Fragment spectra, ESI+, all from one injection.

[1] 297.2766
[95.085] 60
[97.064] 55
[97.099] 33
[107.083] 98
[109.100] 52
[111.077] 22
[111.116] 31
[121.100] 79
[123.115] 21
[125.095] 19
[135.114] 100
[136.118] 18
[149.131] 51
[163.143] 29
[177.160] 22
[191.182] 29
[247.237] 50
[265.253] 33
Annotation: Ion formula C19H37O2+; adduct and structure open. It comes off at 8.3 min.
Peaks:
- m/z 265.253 C18H33O+ (loss of CH4O)
- m/z 149.131 C11H17+
- m/z 125.095 C8H13O+
- m/z 123.115 C9H15+
- m/z 121.100 C9H13+
- m/z 111.116 C8H15+
- m/z 109.100 C8H13+
- m/z 107.083 C8H11+
- m/z 97.099 C7H13+
- m/z 97.064 C6H9O+
- m/z 95.085 C7H11+

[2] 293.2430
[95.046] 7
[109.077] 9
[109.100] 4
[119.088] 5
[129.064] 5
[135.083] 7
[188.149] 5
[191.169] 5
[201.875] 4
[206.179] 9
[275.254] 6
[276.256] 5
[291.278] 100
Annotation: Ion formula C17H34NaO2+; adduct and structure open. This ion alone may not settle the call. Much of the strong signal is not assigned to this ion. It comes off at 8.3 min.

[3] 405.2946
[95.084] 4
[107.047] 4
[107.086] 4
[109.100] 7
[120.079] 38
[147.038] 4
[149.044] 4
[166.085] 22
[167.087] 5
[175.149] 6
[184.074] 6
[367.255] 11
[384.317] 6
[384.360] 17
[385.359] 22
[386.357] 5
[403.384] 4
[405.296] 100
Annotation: Fragments with one fitting formula: 109.100 C8H13+, 107.086 C8H11+. Formula: undetermined. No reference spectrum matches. It comes off at 7.4 min.

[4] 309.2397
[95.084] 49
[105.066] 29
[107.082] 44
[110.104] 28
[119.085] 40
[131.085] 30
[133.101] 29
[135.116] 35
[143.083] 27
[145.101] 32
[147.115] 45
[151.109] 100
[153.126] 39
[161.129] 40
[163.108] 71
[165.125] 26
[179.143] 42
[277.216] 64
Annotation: Tentative composition C19H33O3+. Much of the strong signal is not assigned to this ion. It comes off at 7.0 min.

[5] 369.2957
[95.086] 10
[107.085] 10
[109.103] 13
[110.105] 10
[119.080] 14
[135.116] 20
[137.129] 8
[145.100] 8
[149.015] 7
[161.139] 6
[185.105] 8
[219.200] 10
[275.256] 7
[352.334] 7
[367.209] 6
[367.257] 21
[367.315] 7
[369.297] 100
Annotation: Fragments with one fitting formula: 161.139 C6H17N4O+, 145.100 C11H13+, 135.116 C10H15+, 119.080 C4H11N2O2+, 107.085 C8H11+, 95.086 C7H11+. Formula: undetermined. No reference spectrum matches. It comes off at 7.3 min.

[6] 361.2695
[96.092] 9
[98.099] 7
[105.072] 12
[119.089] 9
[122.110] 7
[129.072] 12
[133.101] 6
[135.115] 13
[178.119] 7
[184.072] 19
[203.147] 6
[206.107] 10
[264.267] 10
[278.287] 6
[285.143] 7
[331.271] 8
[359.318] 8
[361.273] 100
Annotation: Fragments with one fitting formula: 133.101 C10H13+. Formula: undetermined. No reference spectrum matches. It comes off at 7.3 min.

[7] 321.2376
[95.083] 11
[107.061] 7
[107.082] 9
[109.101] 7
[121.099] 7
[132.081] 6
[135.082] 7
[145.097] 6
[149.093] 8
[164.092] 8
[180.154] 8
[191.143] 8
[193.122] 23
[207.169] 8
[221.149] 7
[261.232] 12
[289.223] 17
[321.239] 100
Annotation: Tentative composition C20H33O3+. A better scan would help confirm this. It comes off at 6.7 min.

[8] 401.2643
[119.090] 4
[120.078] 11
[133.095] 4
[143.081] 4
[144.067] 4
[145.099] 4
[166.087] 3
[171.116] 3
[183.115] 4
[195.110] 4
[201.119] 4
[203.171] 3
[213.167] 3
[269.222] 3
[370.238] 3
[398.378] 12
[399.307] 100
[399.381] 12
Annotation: Tentative composition C25H37O4+. A better scan would help confirm this. Much of the strong signal is not assigned to this ion. It comes off at 6.9 min.

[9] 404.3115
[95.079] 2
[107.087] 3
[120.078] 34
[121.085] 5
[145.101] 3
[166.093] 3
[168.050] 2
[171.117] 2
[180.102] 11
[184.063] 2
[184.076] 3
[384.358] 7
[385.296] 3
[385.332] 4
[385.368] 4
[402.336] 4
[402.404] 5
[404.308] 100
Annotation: Fragments with one fitting formula: 145.101 C11H13+, 121.085 C5H13O3+. Ranked ion formulas (unconfirmed): C25H42NO3+ (44% of fragment height). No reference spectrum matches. It comes off at 7.6 min.

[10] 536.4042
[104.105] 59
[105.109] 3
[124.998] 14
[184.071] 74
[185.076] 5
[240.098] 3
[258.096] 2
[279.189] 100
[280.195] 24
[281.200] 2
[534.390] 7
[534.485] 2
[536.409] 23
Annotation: Ion C28H59NO6P+, likely [M+H]+ of C28H58NO6P; structure open. It comes off at 6.7 min.
Peaks:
- m/z 536.409 C28H59NO6P+ precursor
- m/z 184.071 C5H15NO4P+
- m/z 124.998 C2H6O4P+
- m/z 104.105 C5H14NO+

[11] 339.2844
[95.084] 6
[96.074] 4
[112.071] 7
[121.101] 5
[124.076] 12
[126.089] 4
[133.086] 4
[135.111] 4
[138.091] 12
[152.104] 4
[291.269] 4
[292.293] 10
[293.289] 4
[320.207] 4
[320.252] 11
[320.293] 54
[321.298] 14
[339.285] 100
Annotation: Tentative composition C21H39O3+. A better scan would help confirm this. It comes off at 7.4 min.

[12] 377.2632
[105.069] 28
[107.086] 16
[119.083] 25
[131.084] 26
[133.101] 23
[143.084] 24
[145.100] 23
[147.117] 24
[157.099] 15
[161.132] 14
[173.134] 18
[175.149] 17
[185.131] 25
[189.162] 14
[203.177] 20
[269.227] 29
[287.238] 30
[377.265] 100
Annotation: Ion formula C21H38NaO4+; adduct and structure open. This ion alone may not settle the call. It comes off at 6.8 min.
Peaks:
- m/z 377.265 C21H38NaO4+ precursor
- m/z 269.227 C20H29+
- m/z 189.162 C14H21+
- m/z 185.131 C14H17+
- m/z 161.132 C12H17+
- m/z 145.100 C11H13+
- m/z 143.084 C11H11+
- m/z 133.101 C10H13+
- m/z 131.084 C10H11+
- m/z 107.086 C8H11+
- m/z 105.069 C8H9+

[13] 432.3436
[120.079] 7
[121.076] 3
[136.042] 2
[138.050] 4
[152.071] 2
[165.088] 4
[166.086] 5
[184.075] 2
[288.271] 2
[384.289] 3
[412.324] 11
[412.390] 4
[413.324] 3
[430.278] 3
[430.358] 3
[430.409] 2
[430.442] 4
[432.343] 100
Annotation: Tentative composition C27H46NO3+. A better scan would help confirm this. It comes off at 8.1 min.

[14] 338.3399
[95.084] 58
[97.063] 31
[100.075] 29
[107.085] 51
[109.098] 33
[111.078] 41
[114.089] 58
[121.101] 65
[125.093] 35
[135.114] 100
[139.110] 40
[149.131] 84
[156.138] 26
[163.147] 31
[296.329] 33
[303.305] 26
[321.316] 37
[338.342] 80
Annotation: Tentatively the lipid FA 22:1 amide (C22H43NO, [M+H]+). It comes off at 8.3 min.
Peaks:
- m/z 338.342 C22H44NO+ precursor
- m/z 303.305 C22H39+ (loss of H2O + NH3)
- m/z 296.329 C20H42N+ (loss of C2H2O)
- m/z 163.147 C12H19+
- m/z 156.138 C9H18NO+
- m/z 149.131 C11H17+
- m/z 139.110 C9H15O+
- m/z 121.101 C9H13+
- m/z 111.078 C7H11O+
- m/z 107.085 C8H11+
- m/z 100.075 C5H10NO+
- m/z 95.084 C7H11+

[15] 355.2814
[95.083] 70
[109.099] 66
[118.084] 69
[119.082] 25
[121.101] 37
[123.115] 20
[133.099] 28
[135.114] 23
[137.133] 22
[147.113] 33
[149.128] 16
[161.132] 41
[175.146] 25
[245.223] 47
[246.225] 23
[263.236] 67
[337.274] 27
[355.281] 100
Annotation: Ion formula C21H39O4+; adduct and structure open. A better scan would help confirm this. It comes off at 6.9 min.

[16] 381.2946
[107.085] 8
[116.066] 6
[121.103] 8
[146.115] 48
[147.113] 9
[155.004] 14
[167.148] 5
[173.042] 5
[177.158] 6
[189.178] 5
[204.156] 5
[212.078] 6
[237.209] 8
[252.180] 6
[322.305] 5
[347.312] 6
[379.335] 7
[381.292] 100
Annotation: Ion formula C21H42NaO4+; adduct and structure open. This ion alone may not settle the call. It comes off at 7.7 min.

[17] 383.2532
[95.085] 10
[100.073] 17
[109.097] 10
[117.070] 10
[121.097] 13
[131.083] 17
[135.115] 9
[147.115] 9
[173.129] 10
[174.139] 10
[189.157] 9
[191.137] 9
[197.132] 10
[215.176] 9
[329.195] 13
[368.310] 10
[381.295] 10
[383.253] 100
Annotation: Tentative composition C25H35O3+. A better scan would help confirm this. It comes off at 7.0 min.

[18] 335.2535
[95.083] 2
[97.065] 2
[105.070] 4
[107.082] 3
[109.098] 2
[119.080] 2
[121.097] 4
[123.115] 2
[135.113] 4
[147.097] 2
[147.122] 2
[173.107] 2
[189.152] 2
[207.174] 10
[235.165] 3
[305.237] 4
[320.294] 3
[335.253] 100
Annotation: Fragments with one fitting formula: 105.070 C8H9+. Formula: undetermined. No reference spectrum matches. It comes off at 7.5 min.

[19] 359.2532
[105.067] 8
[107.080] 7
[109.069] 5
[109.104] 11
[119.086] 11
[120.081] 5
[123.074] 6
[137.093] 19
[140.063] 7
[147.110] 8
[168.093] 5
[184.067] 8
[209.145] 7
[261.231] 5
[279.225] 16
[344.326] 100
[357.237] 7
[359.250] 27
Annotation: Fragments with one fitting formula: 120.081 C8H10N+, 119.086 C9H11+. Formula: undetermined. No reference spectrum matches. It comes off at 7.1 min.

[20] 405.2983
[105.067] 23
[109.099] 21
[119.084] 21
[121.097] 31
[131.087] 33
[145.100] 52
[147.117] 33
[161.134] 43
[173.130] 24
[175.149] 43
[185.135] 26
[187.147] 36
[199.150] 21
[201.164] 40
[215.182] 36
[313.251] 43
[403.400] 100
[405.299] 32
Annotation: Tentative composition C25H41O4+. It comes off at 7.0 min.

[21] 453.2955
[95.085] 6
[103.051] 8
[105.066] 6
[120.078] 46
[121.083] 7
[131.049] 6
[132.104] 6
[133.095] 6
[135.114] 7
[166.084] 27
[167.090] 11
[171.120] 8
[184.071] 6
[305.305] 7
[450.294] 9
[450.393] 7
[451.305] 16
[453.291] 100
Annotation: Tentative composition C27H42NaO4+. This ion alone may not settle the call. It comes off at 7.2 min.

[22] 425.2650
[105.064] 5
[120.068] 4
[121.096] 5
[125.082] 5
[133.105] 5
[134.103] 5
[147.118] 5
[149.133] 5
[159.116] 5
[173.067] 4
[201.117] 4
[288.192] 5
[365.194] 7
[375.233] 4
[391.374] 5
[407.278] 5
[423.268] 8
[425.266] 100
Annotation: Ion formula C20H42O7P+; adduct and structure open. A better scan would help confirm this. It comes off at 6.8 min.

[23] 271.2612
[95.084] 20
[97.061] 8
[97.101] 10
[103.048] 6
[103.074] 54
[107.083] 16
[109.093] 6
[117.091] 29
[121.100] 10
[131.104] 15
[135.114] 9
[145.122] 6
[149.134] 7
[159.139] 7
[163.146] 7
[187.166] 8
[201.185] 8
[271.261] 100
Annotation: Likely Methyl hexadecanoate, CCCCCCCCCCCCCCCC(=O)OC or a close isomer (C17H34O2, [M+H]+). Class: Fatty Acyls. It comes off at 8.3 min.
Structure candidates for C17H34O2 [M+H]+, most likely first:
- 38% Methyl hexadecanoate, CCCCCCCCCCCCCCCC(=O)OC
- 62% not listed
Peaks:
- m/z 271.261 C17H35O2+ precursor
- m/z 145.122 C8H17O2+
- m/z 131.104 C7H15O2+
- m/z 121.100 C9H13+
- m/z 117.091 C6H13O2+
- m/z 103.074 C5H11O2+
- m/z 97.101 C7H13+
- m/z 95.084 C7H11+

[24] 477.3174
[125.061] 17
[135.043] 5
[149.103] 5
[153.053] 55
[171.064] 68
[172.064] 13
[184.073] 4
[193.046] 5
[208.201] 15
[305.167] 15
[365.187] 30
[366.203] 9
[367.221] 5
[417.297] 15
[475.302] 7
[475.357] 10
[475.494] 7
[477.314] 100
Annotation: Ion C26H46NaO6+, likely [M+Na]+ of C26H46O6; structure open. A better scan would help confirm this. It comes off at 8.2 min.
Peaks:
- m/z 477.314 C26H46NaO6+ precursor
- m/z 193.046 C8H10NaO4+
- m/z 171.064 C8H11O4+
- m/z 153.053 C8H9O3+
- m/z 135.043 C8H7O2+

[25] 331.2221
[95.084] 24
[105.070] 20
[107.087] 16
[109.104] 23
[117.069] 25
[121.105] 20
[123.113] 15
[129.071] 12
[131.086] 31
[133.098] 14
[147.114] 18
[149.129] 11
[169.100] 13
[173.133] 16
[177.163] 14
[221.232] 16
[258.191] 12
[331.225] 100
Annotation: Ion formula C19H32NaO3+; adduct and structure open. This ion alone may not settle the call. It comes off at 7.0 min.

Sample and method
Source given for the study: animalia
Instrument: maXis
Preparation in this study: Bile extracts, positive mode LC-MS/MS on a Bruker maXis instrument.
Sample: method: positive mode LC-MS/MS, maXis; material: intestine
Data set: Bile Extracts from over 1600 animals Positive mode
